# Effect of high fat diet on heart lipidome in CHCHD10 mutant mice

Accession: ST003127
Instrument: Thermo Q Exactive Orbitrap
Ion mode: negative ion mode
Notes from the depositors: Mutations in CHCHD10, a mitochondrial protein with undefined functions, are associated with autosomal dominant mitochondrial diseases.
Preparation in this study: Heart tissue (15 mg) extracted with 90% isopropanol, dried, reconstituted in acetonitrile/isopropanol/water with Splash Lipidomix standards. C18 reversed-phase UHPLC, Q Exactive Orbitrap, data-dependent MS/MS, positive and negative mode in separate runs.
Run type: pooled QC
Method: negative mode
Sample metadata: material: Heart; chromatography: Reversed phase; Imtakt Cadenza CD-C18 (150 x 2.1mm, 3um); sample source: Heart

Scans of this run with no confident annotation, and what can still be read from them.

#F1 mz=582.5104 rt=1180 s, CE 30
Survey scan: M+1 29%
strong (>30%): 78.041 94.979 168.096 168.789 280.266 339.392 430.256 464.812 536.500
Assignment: Ion formula C35H68NO5-; adduct and structure open. Some main peaks are unassigned, so the spectrum may be mixed.

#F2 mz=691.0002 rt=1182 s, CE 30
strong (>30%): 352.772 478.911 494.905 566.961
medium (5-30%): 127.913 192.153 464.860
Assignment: Likely inorganic or metal-containing ion.

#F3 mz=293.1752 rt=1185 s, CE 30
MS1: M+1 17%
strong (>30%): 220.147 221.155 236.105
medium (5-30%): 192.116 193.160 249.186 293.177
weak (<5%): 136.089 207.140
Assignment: [M-H]- of C17H26O4; probably CC(C)(C)C1=CC(O)(CCC(=O)O)C=C(C(C)(C)C)C1=O or a near isomer.
Peaks: m/z 293.177 precursor; m/z 249.186 C16H25O2- (loss of CO2); m/z 236.105 C13H16O4-•; m/z 221.155 C14H21O2- (loss of C3H4O2); m/z 220.147 C14H20O2-•; m/z 193.160 C13H21O- (loss of C4H4O3); m/z 192.116 C12H16O2-•
Possible structures for C17H26O4 [M-H]- (probability): CC(C)(C)C1=CC(O)(CCC(=O)O)C=C(C(C)(C)C)C1=O 0.46; other 0.54

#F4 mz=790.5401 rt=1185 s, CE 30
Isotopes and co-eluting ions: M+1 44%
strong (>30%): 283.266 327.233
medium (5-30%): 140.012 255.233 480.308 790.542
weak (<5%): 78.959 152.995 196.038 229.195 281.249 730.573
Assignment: Ion formula C45H77NO8P-; adduct and structure open.

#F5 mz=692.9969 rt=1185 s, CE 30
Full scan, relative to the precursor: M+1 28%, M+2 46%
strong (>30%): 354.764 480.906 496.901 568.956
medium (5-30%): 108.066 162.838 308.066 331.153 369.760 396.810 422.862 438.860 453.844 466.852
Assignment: Likely inorganic or metal-containing ion.

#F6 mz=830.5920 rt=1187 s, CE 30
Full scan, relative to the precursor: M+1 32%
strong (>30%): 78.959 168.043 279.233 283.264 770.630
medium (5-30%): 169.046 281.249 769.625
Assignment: Ion formula C45H85NO10P-; adduct and structure open. Likely class: Glycerophospholipids.
Peaks: m/z 283.264 C18H35O2-; m/z 281.249 C18H33O2-; m/z 279.233 C18H31O2-; m/z 168.043 C4H11NO4P-; m/z 78.959 O3P-

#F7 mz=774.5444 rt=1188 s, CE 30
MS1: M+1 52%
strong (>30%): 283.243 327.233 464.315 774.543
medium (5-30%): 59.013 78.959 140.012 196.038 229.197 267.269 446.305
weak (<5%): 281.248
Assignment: Tentatively the lipid PE O-40:7 (C45H78NO7P, [M-H]-).
Peaks: m/z 774.543 precursor; m/z 464.315 C23H47NO6P-; m/z 446.305 C23H45NO5P-; m/z 327.233 C22H31O2-; m/z 283.243 C21H31-; m/z 267.269 C18H35O-; m/z 229.197 C17H25-; m/z 196.038 C5H11NO5P-; m/z 140.012 C2H7NO4P-; m/z 78.959 O3P-; m/z 59.013 C2H3O2-

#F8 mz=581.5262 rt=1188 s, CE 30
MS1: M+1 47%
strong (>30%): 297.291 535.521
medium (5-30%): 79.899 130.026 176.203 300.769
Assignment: Tentative composition C35H69N2O4-. Likely class: Fatty Acyls.
Peaks: m/z 535.521 C34H67N2O2- (loss of CH2O2); m/z 297.291 C18H37N2O-

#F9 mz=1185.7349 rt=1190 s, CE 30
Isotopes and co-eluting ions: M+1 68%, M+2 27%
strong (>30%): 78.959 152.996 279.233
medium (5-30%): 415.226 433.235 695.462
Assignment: Ion C63H111O16P2-, likely [M-H]- of C63H112O16P2; structure open. Likely class: Glycerophospholipids.
Peaks: m/z 695.462 C32H73O11P2-; m/z 433.235 C21H38O7P-; m/z 415.226 C21H36O6P-; m/z 279.233 C18H31O2-; m/z 152.996 C3H6O5P-; m/z 78.959 O3P-
Possible structures for C63H112O16P2 [M-H]- (probability): CCCCCC=CCC=CCCCCCCCC(=O)OCC(O)COP(=O)(O)OCC(O)COP(=O)(O)OCC(COC(=O)CCCCCCCC=CCC=CCCCCC)OC(=O)CCCCCCCC=CCC=CCCCCC 0.43; 1,2,2'-trilinoleoyl-,1'-monolysocardiolipin, CCCCCC=CCC=CCCCCCCCC(=O)OCC(COP(=O)(O)OCC(O)COP(=O)(O)OCC(CO)OC(=O)CCCCCCCC=CCC=CCCCCC)OC(=O)CCCCCCCC=CCC=CCCCCC 0.15; other 0.42

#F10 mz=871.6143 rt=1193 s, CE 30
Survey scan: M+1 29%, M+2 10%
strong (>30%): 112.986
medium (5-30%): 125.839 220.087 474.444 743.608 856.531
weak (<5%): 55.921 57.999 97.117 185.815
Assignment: Tentative composition C45H89N2NaO10P-. Another ion of the same compound would help confirm this.
Peaks: m/z 743.608 C42H84N2O6P- (loss of C3H5NaO4); m/z 112.986 C2H2NaO4-

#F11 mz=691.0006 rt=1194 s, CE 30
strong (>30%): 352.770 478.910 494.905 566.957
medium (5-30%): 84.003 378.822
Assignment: Likely inorganic or metal-containing ion.

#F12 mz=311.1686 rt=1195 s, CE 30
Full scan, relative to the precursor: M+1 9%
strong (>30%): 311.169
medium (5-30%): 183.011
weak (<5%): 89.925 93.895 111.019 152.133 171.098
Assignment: Tentative composition C17H27O3S-.
Peaks: m/z 311.169 precursor; m/z 183.011 C8H7O3S- (loss of C9H20)
Possible structures for C17H28O3S [M-H]- (probability): C11-LAS, CCCCCCC(CCCC)c1ccc(S(=O)(=O)O)cc1 0.16; 4-undecan-3-ylbenzenesulfonic acid, CCCCCCCCC(CC)c1ccc(S(=O)(=O)O)cc1 0.06; 4-undecylbenzenesulfonic acid, CCCCCCCCCCCc1ccc(S(=O)(=O)O)cc1 0.03; other 0.75

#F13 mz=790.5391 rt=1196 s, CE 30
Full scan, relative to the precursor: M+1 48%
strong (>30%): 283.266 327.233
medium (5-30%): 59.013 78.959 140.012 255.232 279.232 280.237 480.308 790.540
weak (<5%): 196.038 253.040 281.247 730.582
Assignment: Ion formula C45H77NO8P-; adduct and structure open.

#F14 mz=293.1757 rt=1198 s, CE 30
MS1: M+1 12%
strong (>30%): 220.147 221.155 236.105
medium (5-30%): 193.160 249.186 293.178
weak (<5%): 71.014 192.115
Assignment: [M-H]- of C17H26O4; probably CC(C)(C)C1=CC(O)(CCC(=O)O)C=C(C(C)(C)C)C1=O or a near isomer. Likely class: Prenol lipids.
Peaks: m/z 293.178 precursor; m/z 249.186 C16H25O2- (loss of CO2); m/z 236.105 C13H16O4-•; m/z 221.155 C14H21O2- (loss of C3H4O2); m/z 220.147 C14H20O2-•; m/z 193.160 C13H21O- (loss of C4H4O3); m/z 71.014 C3H3O2-
Possible structures for C17H26O4 [M-H]- (probability): CC(C)(C)C1=CC(O)(CCC(=O)O)C=C(C(C)(C)C)C1=O 0.46; other 0.54

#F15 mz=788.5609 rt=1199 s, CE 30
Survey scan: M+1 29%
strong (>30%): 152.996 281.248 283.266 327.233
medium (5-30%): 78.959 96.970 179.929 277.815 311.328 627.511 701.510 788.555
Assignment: Tentative composition C46H79NO7P-.
Peaks: m/z 788.555 precursor; m/z 627.511 C37H72O5P- (loss of C9H7NO2); m/z 327.233 C22H31O2-; m/z 281.248 C18H33O2-; m/z 152.996 C3H6O5P-; m/z 96.970 H2O4P-; m/z 78.959 O3P-

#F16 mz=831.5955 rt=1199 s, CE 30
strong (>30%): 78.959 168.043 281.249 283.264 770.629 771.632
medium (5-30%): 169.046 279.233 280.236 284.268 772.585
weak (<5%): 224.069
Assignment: Likely the lipid PC 36:2 (C44H84NO8P, [M+HCOO]-). The selected precursor is its M+1 isotope peak. The spectrum may be mixed.

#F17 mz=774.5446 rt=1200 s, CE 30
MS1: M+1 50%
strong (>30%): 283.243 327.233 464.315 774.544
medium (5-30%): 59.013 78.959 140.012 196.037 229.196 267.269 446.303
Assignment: Tentatively the lipid PE O-40:7 (C45H78NO7P, [M-H]-).
Peaks: m/z 774.544 precursor; m/z 464.315 C23H47NO6P-; m/z 446.303 C23H45NO5P-; m/z 327.233 C22H31O2-; m/z 283.243 C21H31-; m/z 267.269 C18H35O-; m/z 229.196 C17H25-; m/z 196.037 C5H11NO5P-; m/z 140.012 C2H7NO4P-; m/z 78.959 O3P-; m/z 59.013 C2H3O2-

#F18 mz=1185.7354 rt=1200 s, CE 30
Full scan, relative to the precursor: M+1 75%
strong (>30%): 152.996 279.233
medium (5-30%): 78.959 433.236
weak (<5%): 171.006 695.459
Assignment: Ion C63H111O16P2-, likely [M-H]- of C63H112O16P2; structure open. Likely class: Glycerophospholipids.
Peaks: m/z 433.236 C21H38O7P-; m/z 279.233 C18H31O2-; m/z 152.996 C3H6O5P-; m/z 78.959 O3P-
Possible structures for C63H112O16P2 [M-H]- (probability): CCCCCC=CCC=CCCCCCCCC(=O)OCC(O)COP(=O)(O)OCC(O)COP(=O)(O)OCC(COC(=O)CCCCCCCC=CCC=CCCCCC)OC(=O)CCCCCCCC=CCC=CCCCCC 0.43; 1,2,2'-trilinoleoyl-,1'-monolysocardiolipin, CCCCCC=CCC=CCCCCCCCC(=O)OCC(COP(=O)(O)OCC(O)COP(=O)(O)OCC(CO)OC(=O)CCCCCCCC=CCC=CCCCCC)OC(=O)CCCCCCCC=CCC=CCCCCC 0.15; other 0.42

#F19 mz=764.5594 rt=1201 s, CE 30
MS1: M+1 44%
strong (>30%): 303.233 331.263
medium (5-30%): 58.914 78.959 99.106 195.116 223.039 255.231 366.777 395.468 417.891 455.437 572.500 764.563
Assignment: Ion formula C44H79NO7P-; adduct and structure open. This scan alone may not settle the call.

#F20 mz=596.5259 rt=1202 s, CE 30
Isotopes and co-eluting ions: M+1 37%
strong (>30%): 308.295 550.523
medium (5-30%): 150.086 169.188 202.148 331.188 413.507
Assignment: Ion formula C36H70NO5-; adduct and structure open.

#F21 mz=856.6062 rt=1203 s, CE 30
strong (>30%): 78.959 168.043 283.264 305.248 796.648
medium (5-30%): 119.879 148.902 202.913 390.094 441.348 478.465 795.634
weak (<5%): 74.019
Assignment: Likely the lipid PC 38:3 (C46H86NO8P, [M+HCOO]-). The spectrum may be mixed.
Peaks: m/z 305.248 C20H33O2-; m/z 283.264 C18H35O2-; m/z 168.043 C4H11NO4P-; m/z 78.959 O3P-

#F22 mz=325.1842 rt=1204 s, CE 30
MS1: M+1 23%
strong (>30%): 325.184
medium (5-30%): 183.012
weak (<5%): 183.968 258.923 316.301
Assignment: Tentative composition C18H29O3S-.
Peaks: m/z 325.184 precursor; m/z 183.012 C8H7O3S- (loss of C10H22)
Possible structures for C18H30O3S [M-H]- (probability): Dodecylbenzenesulfonic acid, CCCCCCCCCCCCc1ccc(S(=O)(=O)O)cc1 0.30; other 0.70

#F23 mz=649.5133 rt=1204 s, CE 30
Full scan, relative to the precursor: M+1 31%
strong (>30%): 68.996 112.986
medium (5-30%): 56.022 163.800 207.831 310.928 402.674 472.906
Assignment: Tentative composition C36H70N2NaO6-. Another ion of the same compound would help confirm this.
Peaks: m/z 112.986 C2H2NaO4-; m/z 68.996 CH2NaO2-

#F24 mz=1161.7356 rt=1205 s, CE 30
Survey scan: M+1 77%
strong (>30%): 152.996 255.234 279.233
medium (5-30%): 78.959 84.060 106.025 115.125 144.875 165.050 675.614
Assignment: Tentative composition C61H111O16P2-. Likely class: Glycerophospholipids.
Peaks: m/z 279.233 C18H31O2-; m/z 255.234 C16H31O2-; m/z 152.996 C3H6O5P-; m/z 78.959 O3P-
Possible structures for C61H112O16P2 [M-H]- (probability): CCCCCC=CCC=CCCCCCCCC(=O)OCC(O)COP(=O)(O)OCC(O)COP(=O)(O)OCC(COC(=O)CCCCCCCCCCCCCCC)OC(=O)CCCCCCCC=CCC=CCCCCC 0.06; CCCCCC=CCC=CCCCCCCCC(=O)OCC(O)COP(=O)(O)OCC(O)COP(=O)(O)OCC(COC(=O)CCCCCCCC=CCC=CCCCCC)OC(=O)CCCCCCCCCCCCCCC 0.04; other 0.90

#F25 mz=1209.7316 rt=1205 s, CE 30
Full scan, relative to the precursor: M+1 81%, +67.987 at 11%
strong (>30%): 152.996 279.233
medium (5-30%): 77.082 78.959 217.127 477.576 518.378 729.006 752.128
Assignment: Tentative composition C65H111O16P2-. Likely class: Glycerophospholipids.
Peaks: m/z 279.233 C18H31O2-; m/z 152.996 C3H6O5P-; m/z 78.959 O3P-
Possible structures for C65H112O16P2 [M-H]- (probability): CCC=CCC=CCC=CCC=CCC=CCCCC(=O)OCC(O)COP(=O)(O)OCC(O)COP(=O)(O)OCC(COC(=O)CCCCCCCC=CCC=CCCCCC)OC(=O)CCCCCCCC=CCCCCCCCC 0.07; CCCCCC=CCC=CCC=CCC=CCCCC(=O)OC(COC(=O)CCCCCCCC=CCC=CCCCCC)COP(=O)(O)OCC(O)COP(=O)(O)OCC(O)COC(=O)CCCCCCCC=CCC=CCCCCC 0.06; other 0.87

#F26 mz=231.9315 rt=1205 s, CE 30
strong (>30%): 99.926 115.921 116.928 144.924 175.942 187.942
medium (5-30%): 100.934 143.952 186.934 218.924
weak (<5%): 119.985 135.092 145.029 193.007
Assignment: Likely inorganic or metal-containing ion.

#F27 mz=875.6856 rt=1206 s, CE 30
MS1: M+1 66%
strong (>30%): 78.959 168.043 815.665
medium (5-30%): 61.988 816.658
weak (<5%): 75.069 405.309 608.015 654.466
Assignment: Likely the lipid SM 42:1;O3 (C47H95N2O7P, [M+HCOO]-).
Peaks: m/z 815.665 C46H92N2O7P- (loss of C2H4O2); m/z 168.043 C4H11NO4P-; m/z 78.959 O3P-

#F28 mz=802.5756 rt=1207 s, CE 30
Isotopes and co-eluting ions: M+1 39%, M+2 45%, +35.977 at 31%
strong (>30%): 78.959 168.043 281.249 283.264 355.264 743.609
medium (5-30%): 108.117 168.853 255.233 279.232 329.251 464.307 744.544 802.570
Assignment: Ion C47H81NO7P-, likely [M-H]- of C47H82NO7P; structure open. Likely class: Glycerophospholipids. This scan alone may not settle the call.
Peaks: m/z 802.570 precursor; m/z 744.544 C45H77O6P-•; m/z 464.307 C27H45O4P-•; m/z 355.264 C24H35O2-; m/z 283.264 C18H35O2-; m/z 281.249 C18H33O2-; m/z 279.232 C18H31O2-; m/z 255.233 C16H31O2-; m/z 168.043 C4H11NO4P-; m/z 78.959 O3P-

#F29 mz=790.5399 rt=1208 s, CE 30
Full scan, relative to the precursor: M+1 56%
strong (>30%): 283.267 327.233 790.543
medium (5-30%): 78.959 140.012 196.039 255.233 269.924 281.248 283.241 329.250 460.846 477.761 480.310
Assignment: Ion formula C45H77NO8P-; adduct and structure open.
